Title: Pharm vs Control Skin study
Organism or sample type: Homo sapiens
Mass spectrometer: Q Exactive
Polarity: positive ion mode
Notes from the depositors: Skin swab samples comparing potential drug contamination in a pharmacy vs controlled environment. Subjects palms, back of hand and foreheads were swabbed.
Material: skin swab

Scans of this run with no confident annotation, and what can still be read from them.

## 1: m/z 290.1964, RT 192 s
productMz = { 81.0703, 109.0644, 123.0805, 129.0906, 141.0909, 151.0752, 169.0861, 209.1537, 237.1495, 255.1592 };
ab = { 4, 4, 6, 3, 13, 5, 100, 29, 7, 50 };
C14H28NO5+; most likely C14H24O5 as [M+NH4]+. No structure assigned. Some main peaks are unassigned, so the spectrum may be mixed.

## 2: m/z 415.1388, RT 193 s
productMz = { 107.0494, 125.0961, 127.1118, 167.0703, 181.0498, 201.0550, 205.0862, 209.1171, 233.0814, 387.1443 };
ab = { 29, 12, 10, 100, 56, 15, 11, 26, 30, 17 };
C22H23O8+; most likely C22H22O8 as [M+H]+. No structure assigned.
Structure candidates for C22H22O8 [M+H]+, most likely first: COc1cc(C=C(C=O)C(C=O)=Cc2cc(OC)c(O)c(OC)c2)cc(OC)c1O: 35%; other: 65%
Fragment ions: 387.1443 C21H23O7+ (loss of CO); 233.0814 C13H13O4+; 209.1171 C12H17O3+; 205.0862 C12H13O3+; 201.0550 C12H9O3+; 181.0498 C9H9O4+; 167.0703 C9H11O3+; 127.1118 C8H15O+; 125.0961 C8H13O+; 107.0494 C7H7O+

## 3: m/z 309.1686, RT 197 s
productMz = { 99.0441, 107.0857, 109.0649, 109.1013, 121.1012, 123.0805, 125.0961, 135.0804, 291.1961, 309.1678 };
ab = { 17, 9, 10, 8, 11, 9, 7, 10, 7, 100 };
Small ions: 135.0804 C9H11O+, 125.0961 C8H13O+, 121.1012 C9H13+, 109.1013 C8H13+, 109.0649 C7H9O+, 107.0857 C8H11+, 99.0441 C5H7O2+. No formula scored well. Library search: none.

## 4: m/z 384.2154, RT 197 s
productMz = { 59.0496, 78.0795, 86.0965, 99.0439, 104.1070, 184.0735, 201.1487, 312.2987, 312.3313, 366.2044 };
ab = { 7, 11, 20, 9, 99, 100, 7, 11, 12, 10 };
A weak lead: LPC 8:0, C16H34NO7P, [M+H]+.
Fragment ions: 366.2044 C16H33NO6P+ (loss of H2O); 201.1487 C11H21O3+; 184.0735 C5H15NO4P+; 104.1070 C5H14NO+; 99.0439 C5H7O2+; 86.0965 C5H12N+; 59.0496 C3H7O+

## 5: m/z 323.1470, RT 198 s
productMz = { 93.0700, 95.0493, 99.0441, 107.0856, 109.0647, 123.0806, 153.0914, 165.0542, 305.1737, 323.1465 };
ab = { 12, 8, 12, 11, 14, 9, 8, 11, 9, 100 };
Best ion formula, uncertain: C15H24NaO6+. Another ion of the same compound would help confirm this.
Fragment ions: 323.1465 C15H24NaO6+ precursor; 165.0542 C9H9O3+; 153.0914 C9H13O2+; 109.0647 C7H9O+; 107.0856 C8H11+; 99.0441 C5H7O2+; 95.0493 C6H7O+; 93.0700 C7H9+

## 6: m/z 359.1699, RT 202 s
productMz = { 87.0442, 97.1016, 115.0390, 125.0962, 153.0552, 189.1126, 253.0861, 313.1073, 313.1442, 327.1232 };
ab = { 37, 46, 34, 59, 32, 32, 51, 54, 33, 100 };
Best ion formula, uncertain: C17H27O8+. This scan alone may not settle the call.
Fragment ions: 189.1126 C9H17O4+; 153.0552 C8H9O3+; 125.0962 C8H13O+; 115.0390 C5H7O3+; 97.1016 C7H13+; 87.0442 C4H7O2+

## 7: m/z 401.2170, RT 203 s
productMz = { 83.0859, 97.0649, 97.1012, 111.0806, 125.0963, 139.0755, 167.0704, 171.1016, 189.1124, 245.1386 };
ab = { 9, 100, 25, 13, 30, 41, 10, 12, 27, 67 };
Tentative formulas, best first: C20H33O8+ 0.86. The first would be C20H32O8 as [M+H]+. Under C20H33O8+: peaks explained: 245.1386 C12H21O5+, 189.1124 C9H17O4+, 171.1016 C9H15O3+, 167.0704 C9H11O3+, 139.0755 C8H11O2+, 125.0963 C8H13O+, 111.0806 C7H11O+, 97.1012 C7H13+, 97.0649 C6H9O+, 83.0859 C6H11+. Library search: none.

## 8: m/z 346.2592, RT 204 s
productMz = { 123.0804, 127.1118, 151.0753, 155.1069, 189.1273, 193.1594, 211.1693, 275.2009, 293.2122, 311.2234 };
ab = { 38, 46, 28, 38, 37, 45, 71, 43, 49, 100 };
C18H36NO5+; most likely C18H32O5 as [M+NH4]+. No structure assigned.
Fragment ions: 293.2122 C18H29O3+ (loss of 2 H2O + NH3); 275.2009 C18H27O2+ (loss of H9NO3); 211.1693 C13H23O2+; 189.1273 C13H17O+; 155.1069 C9H15O2+; 151.0753 C9H11O2+; 127.1118 C8H15O+

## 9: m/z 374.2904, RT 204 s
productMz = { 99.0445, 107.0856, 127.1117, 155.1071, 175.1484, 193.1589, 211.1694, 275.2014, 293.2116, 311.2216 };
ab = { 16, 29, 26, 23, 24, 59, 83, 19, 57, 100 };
Best ion formula, uncertain: C20H40NO5+. Another ion of the same compound would help confirm this.
Fragment ions: 311.2216 C18H31O4+ (loss of C2H9NO); 293.2116 C18H29O3+ (loss of C2H11NO2); 275.2014 C18H27O2+ (loss of C2H13NO3); 211.1694 C13H23O2+; 193.1589 C13H21O+; 175.1484 C13H19+; 155.1071 C9H15O2+; 127.1117 C8H15O+; 107.0856 C8H11+; 99.0445 C5H7O2+

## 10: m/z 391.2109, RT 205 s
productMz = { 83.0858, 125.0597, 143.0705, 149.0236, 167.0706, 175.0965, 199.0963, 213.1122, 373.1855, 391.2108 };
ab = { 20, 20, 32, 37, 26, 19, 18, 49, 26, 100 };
Small ions: 167.0706 C9H11O3+, 143.0705 C7H11O3+, 125.0597 C7H9O2+, 83.0858 C6H11+. Tentative formulas, best first: C22H31O6+ 0.34. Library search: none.

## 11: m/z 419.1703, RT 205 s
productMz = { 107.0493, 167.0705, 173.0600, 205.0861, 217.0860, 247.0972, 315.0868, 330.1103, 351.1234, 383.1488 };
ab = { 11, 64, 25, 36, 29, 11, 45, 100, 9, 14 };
[M+H]+ of C22H26O8; best candidate, uncertain: syringaresinol, COc1cc(C2OCC3C(c4cc(OC)c(O)c(OC)c4)OCC23)cc(OC)c1O.
Structure candidates for C22H26O8 [M+H]+, most likely first: syringaresinol, COc1cc(C2OCC3C(c4cc(OC)c(O)c(OC)c4)OCC23)cc(OC)c1O: 57%; other: 43%
Fragment ions: 383.1488 C22H23O6+ (loss of 2 H2O); 351.1234 C21H19O5+ (loss of CH8O3); 330.1103 C18H18O6+•; 315.0868 C17H15O6+; 247.0972 C14H15O4+; 217.0860 C13H13O3+; 205.0861 C12H13O3+; 173.0600 C11H9O2+; 167.0705 C9H11O3+; 107.0493 C7H7O+

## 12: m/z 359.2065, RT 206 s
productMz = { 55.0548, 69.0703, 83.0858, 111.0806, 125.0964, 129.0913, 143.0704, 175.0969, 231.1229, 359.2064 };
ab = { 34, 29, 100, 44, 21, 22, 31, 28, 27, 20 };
Best ion formula, uncertain: C18H31O7+.
Structure candidates for C18H30O7 [M+H]+, most likely first: 9-[(8-carboxyoctanoyl)oxy]-9-oxononanoic acid, O=C(O)CCCCCCCC(=O)OC(=O)CCCCCCCC(=O)O: 16%; other: 84%
Fragment ions: 359.2064 C18H31O7+ precursor; 231.1229 C11H19O5+; 175.0969 C8H15O4+; 143.0704 C7H11O3+; 129.0913 C7H13O2+; 125.0964 C8H13O+; 111.0806 C7H11O+; 83.0858 C6H11+; 69.0703 C5H9+; 55.0548 C4H7+

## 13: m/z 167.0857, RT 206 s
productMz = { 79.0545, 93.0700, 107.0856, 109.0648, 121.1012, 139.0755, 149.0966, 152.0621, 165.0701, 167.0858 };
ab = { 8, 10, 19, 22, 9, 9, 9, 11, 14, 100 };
Best ion formula, uncertain: C13H11+.

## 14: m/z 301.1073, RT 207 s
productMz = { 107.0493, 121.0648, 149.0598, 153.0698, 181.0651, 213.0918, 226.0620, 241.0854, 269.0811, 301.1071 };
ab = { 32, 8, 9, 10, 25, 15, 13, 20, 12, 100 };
C17H17O5+; most likely C17H16O5 as [M+H]+. No structure assigned.
Fragment ions: 301.1071 C17H17O5+ precursor; 269.0811 C16H13O4+ (loss of CH4O); 241.0854 C15H13O3+ (loss of C2H4O2); 226.0620 C14H10O3+•; 213.0918 C14H13O2+ (loss of C3H4O3); 181.0651 C13H9O+; 153.0698 C12H9+; 149.0598 C9H9O2+; 121.0648 C8H9O+; 107.0493 C7H7O+

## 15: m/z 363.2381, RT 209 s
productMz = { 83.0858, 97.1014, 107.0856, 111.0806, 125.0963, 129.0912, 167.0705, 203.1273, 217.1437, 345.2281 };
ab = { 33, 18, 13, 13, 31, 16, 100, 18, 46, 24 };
Best ion formula, uncertain: C18H35O7+.
Fragment ions: 345.2281 C18H33O6+ (loss of H2O); 217.1437 C11H21O4+; 203.1273 C10H19O4+; 167.0705 C9H11O3+; 129.0912 C7H13O2+; 125.0963 C8H13O+; 111.0806 C7H11O+; 107.0856 C8H11+; 97.1014 C7H13+; 83.0858 C6H11+
